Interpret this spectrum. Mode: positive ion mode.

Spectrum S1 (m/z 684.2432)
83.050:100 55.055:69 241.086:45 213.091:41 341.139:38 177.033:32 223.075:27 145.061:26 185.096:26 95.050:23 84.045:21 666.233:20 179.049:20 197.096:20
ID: Ion formula probably C30H42N3O13S+. Class: Carboxylic acids and derivatives. Energy setting: 27.5.
Peak assignments: m/z 55.055 C4H7+; m/z 83.050 C5H7O+; m/z 84.045 C4H6NO+; m/z 95.050 C6H7O+; m/z 145.061 C5H9N2O3+; m/z 179.049 C5H11N2O3S+; m/z 185.096 C13H13O+; m/z 666.233 C30H40N3O12S+ (loss of H2O)

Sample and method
Source given for the study: Helianthus annuus
Mass spectrometer: Q Exactive
Project: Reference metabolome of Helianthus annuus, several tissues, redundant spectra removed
